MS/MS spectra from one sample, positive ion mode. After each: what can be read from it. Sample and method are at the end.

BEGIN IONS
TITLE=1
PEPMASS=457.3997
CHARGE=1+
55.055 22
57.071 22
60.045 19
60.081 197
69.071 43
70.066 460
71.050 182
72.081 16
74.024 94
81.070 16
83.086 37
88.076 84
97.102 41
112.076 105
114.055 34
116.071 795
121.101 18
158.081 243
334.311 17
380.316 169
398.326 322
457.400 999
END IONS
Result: Losses from the precursor: C3H9N to 398.326. By mass alone: 158.081 C7H12NO3+, 116.071 C5H10NO2+, 112.076 C6H10NO+, 97.102 C7H13+, 88.076 C4H10NO+, 74.024 C2H4NO2+, 71.050 C4H7O+, 70.066 C4H8N+, 69.071 C5H9+. Possible markers: 70.066 (proline immonium). Observed at 10.9 min.

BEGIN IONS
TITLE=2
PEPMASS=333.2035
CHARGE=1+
59.050 151 C3H7O+
67.055 207 C5H7+
79.055 179 C6H7+
81.070 334 C6H9+
91.055 280 C7H7+
93.070 287 C7H9+
95.086 184 C7H11+
97.065 172 C6H9O+
101.060 652 C5H9O2+
105.070 333 C8H9+
107.086 149 C8H11+
117.070 215 C9H9+
119.086 296 C9H11+
129.055 371 C6H9O3+
129.070 150 C10H9+
131.086 288 C10H11+
133.101 242 C10H13+
147.117 145 C11H15+
171.117 168 C13H15+
189.164 414 C14H21+
301.216 239
333.203 999 precursor
END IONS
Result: Likely formula C18H30O4 ([M+Na]+, ion C18H30NaO4+). This ion alone may not settle the call. Observed at 11.0 min.

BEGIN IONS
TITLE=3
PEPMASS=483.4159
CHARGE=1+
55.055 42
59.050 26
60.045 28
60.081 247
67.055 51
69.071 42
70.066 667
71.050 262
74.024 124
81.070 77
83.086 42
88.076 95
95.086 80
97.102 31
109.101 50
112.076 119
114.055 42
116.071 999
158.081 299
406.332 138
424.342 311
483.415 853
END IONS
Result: By mass alone: 158.081 C7H12NO3+, 116.071 C5H10NO2+, 112.076 C6H10NO+, 109.101 C8H13+, 95.086 C7H11+, 88.076 C4H10NO+, 81.070 C6H9+, 74.024 C2H4NO2+, 71.050 C4H7O+, 70.066 C4H8N+, 67.055 C5H7+. Possible markers: 70.066 (proline immonium). Observed at 11.0 min.

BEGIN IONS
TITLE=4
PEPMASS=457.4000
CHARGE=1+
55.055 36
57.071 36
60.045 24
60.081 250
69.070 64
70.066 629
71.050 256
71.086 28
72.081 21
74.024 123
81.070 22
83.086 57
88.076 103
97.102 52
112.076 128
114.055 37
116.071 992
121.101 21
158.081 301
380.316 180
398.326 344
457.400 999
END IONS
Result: By mass alone: 158.081 C7H12NO3+, 116.071 C5H10NO2+, 112.076 C6H10NO+, 97.102 C7H13+, 88.076 C4H10NO+, 83.086 C6H11+, 74.024 C2H4NO2+, 71.050 C4H7O+, 70.066 C4H8N+, 69.070 C5H9+. Possible markers: 70.066 (proline immonium). Candidate ion formulas, none certain: C26H53N2O4+, score 0.48. Observed at 11.0 min.

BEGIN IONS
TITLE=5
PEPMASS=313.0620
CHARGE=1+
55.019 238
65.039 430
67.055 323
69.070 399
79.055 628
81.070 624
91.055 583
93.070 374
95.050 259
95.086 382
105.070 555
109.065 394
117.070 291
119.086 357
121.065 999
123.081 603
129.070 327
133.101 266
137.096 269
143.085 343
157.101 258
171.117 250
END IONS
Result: By mass alone: 143.085 C11H11+, 129.070 C10H9+, 121.065 C8H9O+, 117.070 C9H9+, 109.065 C7H9O+, 105.070 C8H9+, 95.086 C7H11+, 95.050 C6H7O+, 93.070 C7H9+, 91.055 C7H7+, 81.070 C6H9+, 79.055 C6H7+, 69.070 C5H9+, 67.055 C5H7+. Possible markers: 91.055 (benzyl or tropylium). Candidate ion formulas, none certain: C18H14ClO3+, score 0.25. Observed at 11.0 min.

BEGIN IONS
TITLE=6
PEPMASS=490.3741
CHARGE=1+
60.081 70 C3H10N+
73.029 46 C3H5O2+
86.097 49 C5H12N+
104.107 999 C5H14NO+
132.102 198 C6H14NO2+
178.107 62 C7H16NO4+
490.374 432 precursor
END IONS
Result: [M+H]+ of C26H51NO7; probably LDGCC 16:0, CCCCCCCCCCCCCCCC(=O)OCC(O)COC(OCC[N+](C)(C)C)C(=O)[O-] or a near isomer. Observed at 11.0 min.
Structure candidates for C26H51NO7 [M+H]+, most likely first: LDGCC 16:0, CCCCCCCCCCCCCCCC(=O)OCC(O)COC(OCC[N+](C)(C)C)C(=O)[O-]: 83%; none of these: 17%

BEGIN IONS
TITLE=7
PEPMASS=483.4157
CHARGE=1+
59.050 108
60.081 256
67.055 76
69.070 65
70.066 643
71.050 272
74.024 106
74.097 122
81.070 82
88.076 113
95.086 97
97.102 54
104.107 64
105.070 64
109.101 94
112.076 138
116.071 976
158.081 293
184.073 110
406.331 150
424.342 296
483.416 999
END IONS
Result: Losses from the precursor: C3H9N to 424.342. Candidate ion formulas, none certain: C28H55N2O4+, score 0.77. The first would be C28H54N2O4 as [M+H]+. Assuming C28H55N2O4+: assigned ions: 424.342 C25H46NO4+, 158.081 C7H12NO3+, 116.071 C5H10NO2+, 112.076 C6H10NO+, 109.101 C8H13+, 105.070 C8H9+, 104.107 C5H14NO+, 97.102 C7H13+, 95.086 C7H11+, 88.076 C4H10NO+, 81.070 C6H9+, 74.097 C4H12N+, 74.024 C2H4NO2+, 71.050 C4H7O+, 70.066 C4H8N+, 69.070 C5H9+, 67.055 C5H7+, 60.081 C3H10N+, 59.050 C3H7O+. Observed at 11.1 min.

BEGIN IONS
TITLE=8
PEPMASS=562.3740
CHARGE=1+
57.071 43 C4H9+
59.050 70 C3H7O+
60.081 58 C3H10N+
70.066 20
73.029 49 C3H5O2+
74.097 444 C4H12N+
86.097 69 C5H12N+
104.107 999 C5H14NO+
105.070 23
132.102 160 C6H14NO2+
562.372 291 precursor
END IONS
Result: [M+H]+ of C32H51NO7; probably LDGCC 22:6, CCC=CCC=CCC=CCC=CCC=CCC=CCCC(=O)OCC(O)COC(OCC[N+](C)(C)C)C(=O)[O-] or a near isomer. Observed at 11.1 min.
Structure candidates for C32H51NO7 [M+H]+, most likely first: LDGCC 22:6, CCC=CCC=CCC=CCC=CCC=CCC=CCCC(=O)OCC(O)COC(OCC[N+](C)(C)C)C(=O)[O-]: 47%; CCC=CCC=CCC=CCC=CCC=CCC=CCCC(=O)OC(CO)COC(OCC[N+](C)(C)C)C(=O)[O-] (in silico): 4%; none of these: 49%

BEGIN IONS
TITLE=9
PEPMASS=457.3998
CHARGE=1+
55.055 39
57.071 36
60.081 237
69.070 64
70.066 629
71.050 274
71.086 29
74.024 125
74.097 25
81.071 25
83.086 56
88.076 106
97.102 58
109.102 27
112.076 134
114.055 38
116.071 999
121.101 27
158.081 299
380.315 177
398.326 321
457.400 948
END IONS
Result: By mass alone: 158.081 C7H12NO3+, 116.071 C5H10NO2+, 112.076 C6H10NO+, 97.102 C7H13+, 88.076 C4H10NO+, 83.086 C6H11+, 74.024 C2H4NO2+, 71.050 C4H7O+, 70.066 C4H8N+, 69.070 C5H9+. Possible markers: 70.066 (proline immonium). Observed at 11.1 min.

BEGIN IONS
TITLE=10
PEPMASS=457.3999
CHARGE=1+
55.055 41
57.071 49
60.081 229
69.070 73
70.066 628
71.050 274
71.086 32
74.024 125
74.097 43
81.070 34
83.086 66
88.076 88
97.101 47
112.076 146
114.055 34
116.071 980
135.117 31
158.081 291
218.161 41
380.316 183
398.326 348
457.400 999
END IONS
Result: Losses from the precursor: C3H9N to 398.326. Candidate ion formulas, none certain: C26H53N2O4+, score 0.63. The first would be C26H52N2O4 as [M+H]+. Assuming C26H53N2O4+: main product ions: 398.326 C23H44NO4+, 380.316 C23H42NO3+, 158.081 C7H12NO3+, 116.071 C5H10NO2+, 112.076 C6H10NO+, 97.101 C7H13+, 88.076 C4H10NO+, 83.086 C6H11+, 74.097 C4H12N+, 74.024 C2H4NO2+, 71.050 C4H7O+, 70.066 C4H8N+, 69.070 C5H9+, 60.081 C3H10N+, 57.071 C4H9+, 55.055 C4H7+. Observed at 11.2 min.

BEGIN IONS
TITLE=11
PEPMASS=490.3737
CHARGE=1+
60.081 55 C3H10N+
73.029 42 C3H5O2+
86.097 47 C5H12N+
104.107 999 C5H14NO+
132.102 185 C6H14NO2+
490.374 405 precursor
END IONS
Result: [M+H]+ of C26H51NO7; probably LDGCC 16:0, CCCCCCCCCCCCCCCC(=O)OCC(O)COC(OCC[N+](C)(C)C)C(=O)[O-] or a near isomer. Observed at 11.2 min.
Structure candidates for C26H51NO7 [M+H]+, most likely first: LDGCC 16:0, CCCCCCCCCCCCCCCC(=O)OCC(O)COC(OCC[N+](C)(C)C)C(=O)[O-]: 84%; none of these: 16%

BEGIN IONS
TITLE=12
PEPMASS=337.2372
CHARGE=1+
67.055 59 C5H7+
69.070 280 C5H9+
73.065 43 C4H9O+
79.055 49 C6H7+
81.070 81 C6H9+
91.055 41 C7H7+
93.070 81 C7H9+
95.086 56 C7H11+
101.096 138 C6H13O+
105.070 51 C8H9+
107.086 54 C8H11+
109.102 39 C8H13+
111.044 38 C6H7O2+
119.086 47 C9H11+
121.101 40 C9H13+
133.101 38 C10H13+
135.080 37 C9H11O+
145.101 39 C11H13+
221.154 101 C14H21O2+
225.068 40
319.226 524
337.237 999 precursor
END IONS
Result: The ion is C20H33O4+. Observed at 11.4 min.
Structure candidates for C20H32O4 [M+H]+, most likely first: Prostaglandin A1, CCCCCC(O)C=CC1C=CC(=O)C1CCCCCCC(=O)O: 30%; CCCCCC(O)C=CC1=C(CCCCCCC(=O)O)CCC1=O: 4%; none of these: 66%

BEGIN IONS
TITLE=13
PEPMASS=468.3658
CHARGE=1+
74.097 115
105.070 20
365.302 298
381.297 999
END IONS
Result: The ion is C25H51NNaO5+. This ion alone may not settle the call. Observed at 11.5 min.

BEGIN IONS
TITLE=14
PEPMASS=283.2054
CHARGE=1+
95.086 90 C7H11+
129.070 179 C10H9+
131.086 86 C10H11+
143.085 121 C11H11+
145.101 94 C11H13+
155.085 114 C12H11+
157.101 130 C12H13+
169.101 100 C13H13+
171.117 216 C13H15+
181.101 186 C14H13+
183.117 208 C14H15+
185.132 141 C14H17+ (C6H10O lost)
195.117 160 C15H15+ (C5H12O lost)
197.132 140 C15H17+ (C5H10O lost)
199.113 90
199.148 323 C15H19+ (C5H8O lost)
209.132 182 C16H17+ (C4H10O lost)
223.148 470 C17H19+ (C3H8O lost)
237.164 100 C18H21+ (C2H6O lost)
239.179 114 C18H23+ (C2H4O lost)
265.195 600
283.205 999 precursor
END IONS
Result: The ion is C20H27O+. Observed at 11.5 min.

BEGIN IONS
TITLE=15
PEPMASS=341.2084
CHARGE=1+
69.071 288 C5H9+
73.047 278
81.070 257 C6H9+
91.059 463
93.070 331 C7H9+
95.086 385 C7H11+
105.070 411 C8H9+
109.101 309 C8H13+
119.085 299 C9H11+
121.101 339 C9H13+
129.070 265 C10H9+
131.086 306 C10H11+
133.065 281 C9H9O+
133.101 255 C10H13+
137.096 345 C9H13O+
143.086 272 C11H11+
145.101 343 C11H13+
157.102 345 C12H13+
171.117 322 C13H15+
299.200 376 C18H28NaO2+ (C2H2O lost)
323.198 480 C20H28NaO2+ (H2O lost)
341.208 999 precursor
END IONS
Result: Tentative composition C20H30NaO3+. Observed at 11.6 min.

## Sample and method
Organism or sample type: Rivularia sp.
Mass spectrometer: Q Exactive HF
Material: cyanobacterial biofilm crude extract
Project: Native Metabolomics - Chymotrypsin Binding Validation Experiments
